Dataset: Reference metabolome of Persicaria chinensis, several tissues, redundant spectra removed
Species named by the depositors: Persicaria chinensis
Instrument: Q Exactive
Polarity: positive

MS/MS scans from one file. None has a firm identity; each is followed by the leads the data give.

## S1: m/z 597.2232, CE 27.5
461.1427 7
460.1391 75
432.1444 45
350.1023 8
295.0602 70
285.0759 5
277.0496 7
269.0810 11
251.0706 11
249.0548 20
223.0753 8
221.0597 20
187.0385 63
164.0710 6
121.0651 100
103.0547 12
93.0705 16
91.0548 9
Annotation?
[M+H]+ of C34H32N2O8; best candidate, uncertain: Cannabisin B, O=C(NCCc1ccc(O)cc1)C1=Cc2cc(O)c(O)cc2C(c2ccc(O)c(O)c2)C1C(=O)NCCc1ccc(O)cc1. Confidence 0.51.
Chance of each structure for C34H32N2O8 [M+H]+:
Cannabisin B, O=C(NCCc1ccc(O)cc1)C1=Cc2cc(O)c(O)cc2C(c2ccc(O)c(O)c2)C1C(=O)NCCc1ccc(O)cc1, p=51%
O=C(C=C1c2ccc(O)c(O)c2C(c2ccc(O)c(O)c2)C1C(=O)NCCc1ccc(O)cc1)NCCc1ccc(O)cc1, p=5%
O=C(C=C1c2cc(O)c(O)cc2C(c2ccc(O)c(O)c2)C1C(=O)NCCc1ccc(O)cc1)NCCc1ccc(O)cc1, p=4%
O=C(NCCc1ccc(O)cc1)C1C(=Cc2ccc(O)c(O)c2)C(=O)N(CCc2ccc(O)cc2)C1c1ccc(O)c(O)c1, p=3%
not listed, p=37%

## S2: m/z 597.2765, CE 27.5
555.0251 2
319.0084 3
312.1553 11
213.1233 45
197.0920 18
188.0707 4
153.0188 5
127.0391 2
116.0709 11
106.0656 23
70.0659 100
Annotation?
By mass alone: 116.0709 C5H10NO2+, 106.0656 C7H8N+. No formula scored well. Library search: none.

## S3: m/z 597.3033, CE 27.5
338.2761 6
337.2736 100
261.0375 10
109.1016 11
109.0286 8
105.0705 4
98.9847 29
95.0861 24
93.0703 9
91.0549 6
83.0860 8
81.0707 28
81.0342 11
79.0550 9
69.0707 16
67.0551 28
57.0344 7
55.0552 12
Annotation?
A weak lead: LPI 18:2, C27H49O12P, [M+H]+. Confidence 0.59.

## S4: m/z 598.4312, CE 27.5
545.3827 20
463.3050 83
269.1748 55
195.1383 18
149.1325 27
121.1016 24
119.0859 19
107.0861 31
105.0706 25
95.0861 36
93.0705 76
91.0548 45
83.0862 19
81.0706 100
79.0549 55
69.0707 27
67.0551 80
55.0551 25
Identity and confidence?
C33H60NO8+; most likely C33H56O8 as [M+NH4]+. No structure assigned. Confidence 0.81.

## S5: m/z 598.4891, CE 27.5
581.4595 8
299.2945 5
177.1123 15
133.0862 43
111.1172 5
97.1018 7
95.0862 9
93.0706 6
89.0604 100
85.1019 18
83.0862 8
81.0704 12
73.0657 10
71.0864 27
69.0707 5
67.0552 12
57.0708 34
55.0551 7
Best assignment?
[M+NH4]+ of C31H64O9; a weak lead is CCCCCCCCCCCCCCCOCCOCCOCCOCCOCCOCCOCCOCCO or something close to it. Class: Organooxygen compounds. Confidence 0.62.
Chance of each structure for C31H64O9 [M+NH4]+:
CCCCCCCCCCCCCCCOCCOCCOCCOCCOCCOCCOCCOCCO, p=62%
not listed, p=38%

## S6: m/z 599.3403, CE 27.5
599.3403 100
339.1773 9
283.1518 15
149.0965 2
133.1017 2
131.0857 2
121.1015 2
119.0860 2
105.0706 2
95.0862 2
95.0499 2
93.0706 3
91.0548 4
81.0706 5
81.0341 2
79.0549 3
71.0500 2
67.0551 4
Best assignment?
Best ion formula, uncertain: C29H52NaO11+. Confidence 0.59.

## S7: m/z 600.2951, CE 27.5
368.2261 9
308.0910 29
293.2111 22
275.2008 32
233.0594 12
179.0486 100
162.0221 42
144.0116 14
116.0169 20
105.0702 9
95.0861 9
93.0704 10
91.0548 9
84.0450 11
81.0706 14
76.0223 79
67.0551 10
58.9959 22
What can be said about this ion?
Best ion formula, uncertain: C28H46N3O9S+. Class: Carboxylic acids and derivatives. Confidence 0.86.

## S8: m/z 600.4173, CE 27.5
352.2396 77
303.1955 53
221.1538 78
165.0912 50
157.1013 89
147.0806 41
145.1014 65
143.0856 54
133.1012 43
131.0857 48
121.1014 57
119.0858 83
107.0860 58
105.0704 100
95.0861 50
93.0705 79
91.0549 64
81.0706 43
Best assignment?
By mass alone: 157.1013 C12H13+, 145.1014 C11H13+, 119.0858 C9H11+, 105.0704 C8H9+, 93.0705 C7H9+. No formula scored well. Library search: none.

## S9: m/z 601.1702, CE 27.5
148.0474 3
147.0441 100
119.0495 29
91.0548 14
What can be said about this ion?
Best ion formula, uncertain: C33H29O11+. Confidence 0.54.

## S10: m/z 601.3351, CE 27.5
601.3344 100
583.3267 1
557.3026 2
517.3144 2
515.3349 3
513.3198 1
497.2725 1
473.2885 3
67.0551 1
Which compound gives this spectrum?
Precursor loses C3H2O3 to 515.3349. Best ion formula, uncertain: C32H50NaO9+. Confidence 0.79.

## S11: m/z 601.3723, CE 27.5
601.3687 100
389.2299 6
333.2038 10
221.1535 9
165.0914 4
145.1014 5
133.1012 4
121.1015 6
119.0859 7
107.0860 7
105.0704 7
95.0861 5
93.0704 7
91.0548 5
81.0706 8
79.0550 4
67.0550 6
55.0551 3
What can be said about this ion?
By mass alone: 121.1015 C9H13+, 119.0859 C9H11+, 107.0860 C8H11+, 105.0704 C8H9+, 93.0704 C7H9+. No formula scored well. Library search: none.

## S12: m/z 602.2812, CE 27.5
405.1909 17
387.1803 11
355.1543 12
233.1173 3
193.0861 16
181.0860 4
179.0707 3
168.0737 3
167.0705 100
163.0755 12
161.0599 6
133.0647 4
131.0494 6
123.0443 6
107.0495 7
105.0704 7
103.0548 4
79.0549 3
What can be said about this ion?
[M+NH4]+ of C28H40O13; a weak lead is COc1cc(CC(CO)C(COC2OC(CO)C(O)C(O)C2O)Cc2cc(OC)c(O)c(OC)c2)cc(OC)c1O or something close to it. Class: Lignan glycosides. Confidence 0.51.
Chance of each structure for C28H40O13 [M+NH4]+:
COc1cc(CC(CO)C(COC2OC(CO)C(O)C(O)C2O)Cc2cc(OC)c(O)c(OC)c2)cc(OC)c1O, p=23%
COCC(Cc1cc(OC)c(O)c(OC)c1)C(COC1OC(CO)C(O)C(O)C1O)Cc1cc(O)c(O)c(OC)c1, p=4%
COc1cc(CC(CO)C(CO)Cc2cc(OC)c(OC3OC(CO)C(O)C(O)C3O)c(OC)c2)cc(OC)c1O, p=3%
not listed, p=70%

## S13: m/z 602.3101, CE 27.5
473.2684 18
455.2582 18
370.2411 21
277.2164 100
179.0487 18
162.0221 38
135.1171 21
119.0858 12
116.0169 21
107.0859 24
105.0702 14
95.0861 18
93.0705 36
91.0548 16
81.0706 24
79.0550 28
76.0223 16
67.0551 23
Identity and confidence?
Precursor loses C5H7NO3 to 473.2684. C28H48N3O9S+; most likely C28H47N3O9S as [M+H]+. No structure assigned. Class: Carboxylic acids and derivatives. Confidence 0.80.

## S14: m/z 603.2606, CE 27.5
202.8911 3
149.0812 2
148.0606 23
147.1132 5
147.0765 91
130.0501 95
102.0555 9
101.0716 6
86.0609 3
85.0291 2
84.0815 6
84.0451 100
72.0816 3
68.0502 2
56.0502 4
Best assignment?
By mass alone: 148.0606 C5H10NO4+, 147.0765 C5H11N2O3+, 130.0501 C5H8NO3+, 102.0555 C4H8NO2+, 101.0716 C4H9N2O+. No formula scored well. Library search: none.

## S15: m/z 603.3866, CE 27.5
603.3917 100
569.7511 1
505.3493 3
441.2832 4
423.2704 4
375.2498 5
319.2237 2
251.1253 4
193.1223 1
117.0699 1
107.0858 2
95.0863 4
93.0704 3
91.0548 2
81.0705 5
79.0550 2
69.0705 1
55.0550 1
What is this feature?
By mass alone: 117.0699 C9H9+, 107.0858 C8H11+, 93.0704 C7H9+, 91.0548 C7H7+, 81.0705 C6H9+. No formula scored well. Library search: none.

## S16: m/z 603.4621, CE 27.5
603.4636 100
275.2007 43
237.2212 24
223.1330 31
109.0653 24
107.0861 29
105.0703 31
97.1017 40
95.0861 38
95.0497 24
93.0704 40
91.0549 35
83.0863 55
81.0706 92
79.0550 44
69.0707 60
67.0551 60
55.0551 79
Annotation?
C37H63O6+; most likely C37H66O8 as [M+H-2H2O]+. No structure assigned. Confidence 0.71.

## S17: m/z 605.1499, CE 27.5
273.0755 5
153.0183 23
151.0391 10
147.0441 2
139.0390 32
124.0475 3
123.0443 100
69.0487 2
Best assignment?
Best ion formula, uncertain: C28H29O15+. Confidence 0.51.
Chance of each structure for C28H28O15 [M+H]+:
O=C(OC1Cc2c(O)cc(O)cc2OC1c1ccc(O)c(OC2OC(CO)C(O)C(O)C2O)c1)c1cc(O)c(O)c(O)c1, p=18%
O=C(OC1Cc2c(O)cc(O)cc2OC1c1ccc(O)c(O)c1)c1cc(O)c(O)c(OC2OC(CO)C(O)C(O)C2O)c1, p=6%
O=C(OCC1OC(Oc2cc(O)c(C(=O)CCc3ccc(O)c(O)c3)c(O)c2)C(O)C(O)C1O)c1cc(O)c(O)c(O)c1, p=5%
not listed, p=71%

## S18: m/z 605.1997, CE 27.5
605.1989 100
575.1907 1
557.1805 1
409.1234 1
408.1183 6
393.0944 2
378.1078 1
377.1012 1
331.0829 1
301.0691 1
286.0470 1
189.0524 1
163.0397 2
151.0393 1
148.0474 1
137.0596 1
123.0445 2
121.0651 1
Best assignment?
Precursor loses CH2O to 575.1907. [M+Na]+ of C31H34O11; best candidate, uncertain: buddlenol A, COc1cc(C(O)C(CO)Oc2c(OC)cc(C3Oc4c(OC)cc(C=CC=O)cc4C3CO)cc2OC)ccc1O. Confidence 0.66.
Chance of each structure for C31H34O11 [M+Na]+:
buddlenol A, COc1cc(C(O)C(CO)Oc2c(OC)cc(C3Oc4c(OC)cc(C=CC=O)cc4C3CO)cc2OC)ccc1O, p=66%
not listed, p=34%

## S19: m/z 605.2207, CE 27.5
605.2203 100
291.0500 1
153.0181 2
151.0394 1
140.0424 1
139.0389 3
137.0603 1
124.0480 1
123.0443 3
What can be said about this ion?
Best ion formula, uncertain: C28H38NaO13+. Confidence 0.70.

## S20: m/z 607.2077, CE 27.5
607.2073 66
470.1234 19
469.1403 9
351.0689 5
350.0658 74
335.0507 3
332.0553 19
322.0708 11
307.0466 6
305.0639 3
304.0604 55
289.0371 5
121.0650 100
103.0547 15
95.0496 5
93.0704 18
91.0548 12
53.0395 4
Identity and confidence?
Best ion formula, uncertain: C35H31N2O8+. Confidence 0.59.

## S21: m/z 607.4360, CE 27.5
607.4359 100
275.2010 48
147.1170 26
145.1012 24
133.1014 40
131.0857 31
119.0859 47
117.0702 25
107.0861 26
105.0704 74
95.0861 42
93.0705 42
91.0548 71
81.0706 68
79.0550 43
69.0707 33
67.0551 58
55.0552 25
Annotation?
By mass alone: 119.0859 C9H11+, 105.0704 C8H9+, 95.0861 C7H11+, 93.0705 C7H9+, 91.0548 C7H7+. No formula scored well. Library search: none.

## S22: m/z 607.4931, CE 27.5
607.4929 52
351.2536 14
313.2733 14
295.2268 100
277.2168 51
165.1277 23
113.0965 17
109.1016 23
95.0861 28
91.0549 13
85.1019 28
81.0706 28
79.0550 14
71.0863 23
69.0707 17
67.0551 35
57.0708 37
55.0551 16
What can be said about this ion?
By mass alone: 165.1277 C11H17O+, 113.0965 C7H13O+, 109.1016 C8H13+, 95.0861 C7H11+. No formula scored well. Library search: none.

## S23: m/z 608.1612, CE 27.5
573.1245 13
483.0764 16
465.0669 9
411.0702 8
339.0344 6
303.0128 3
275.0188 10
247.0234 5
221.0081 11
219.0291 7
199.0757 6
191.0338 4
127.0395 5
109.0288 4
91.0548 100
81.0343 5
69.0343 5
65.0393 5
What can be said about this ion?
Precursor loses H2O + NH3 to 573.1245. Best ion formula, uncertain: C27H30NO15+. Confidence 0.80.

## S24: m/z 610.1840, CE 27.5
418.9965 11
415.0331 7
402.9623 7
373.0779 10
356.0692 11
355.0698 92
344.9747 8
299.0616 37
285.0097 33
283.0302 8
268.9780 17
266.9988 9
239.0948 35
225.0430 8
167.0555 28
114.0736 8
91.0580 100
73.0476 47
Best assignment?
Likely siloxane background ion. Confidence 0.95.

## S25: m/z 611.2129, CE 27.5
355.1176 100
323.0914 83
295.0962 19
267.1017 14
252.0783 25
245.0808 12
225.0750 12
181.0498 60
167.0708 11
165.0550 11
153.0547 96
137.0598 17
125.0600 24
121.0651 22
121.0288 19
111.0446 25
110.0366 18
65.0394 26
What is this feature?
C32H35O12+; most likely C32H34O12 as [M+H]+. No structure assigned. Confidence 0.80.
Chance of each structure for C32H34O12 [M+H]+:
COc1cc(C(=O)C(CO)Oc2c(OC)cc(C3Oc4c(OC)cc(C=CC=O)cc4C3CO)cc2OC)cc(OC)c1O (in silico), p=12%
not listed, p=88%
